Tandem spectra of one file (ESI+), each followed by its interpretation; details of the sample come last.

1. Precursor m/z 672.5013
strong (>30%): 399.2386 [C21H35O7+] 637.4704 [C37H65O8+ loss of H2O + NH3] 672.5037 [C37H70NO9+ precursor]
medium (5-30%): 227.1284 [C12H19O4+] 381.2277 467.3685 483.3659 [C28H51O6+] 655.4855
weak (<5%): 171.1004 [C9H15O3+] 313.2737 [C19H37O3+]
-> Tentative composition C37H70NO9+. Retention time: 219 s.

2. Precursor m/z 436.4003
strong (>30%): 401.3342 419.3722 [C24H51O5+ loss of NH3]
medium (5-30%): 71.0917 149.0222 195.1250 271.9821 348.3234 376.2521 419.3126 436.4058
-> Ion C24H54NO5+, likely [M+NH4]+ of C24H50O5; structure open. A better scan would help confirm this. Retention time: 225 s.
Chance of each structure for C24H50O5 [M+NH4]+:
- 2-[2-[2-(2-hexadecoxyethoxy)ethoxy]ethoxy]ethanol, CCCCCCCCCCCCCCCCOCCOCCOCCOCCO: 0.37
- other: 0.63

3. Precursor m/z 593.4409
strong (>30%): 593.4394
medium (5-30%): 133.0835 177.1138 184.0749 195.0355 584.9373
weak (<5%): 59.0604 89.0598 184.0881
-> Low-mass fragments fit 89.0598 C4H9O2+, 59.0604 C2H7N2+. No confident formula. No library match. Retention time: 218 s.

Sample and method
Source: Mus musculus
Method: positive ion mode
Genotype: db/db diabetic
Material: Sciatic Nerve
Health: diabetic
Study: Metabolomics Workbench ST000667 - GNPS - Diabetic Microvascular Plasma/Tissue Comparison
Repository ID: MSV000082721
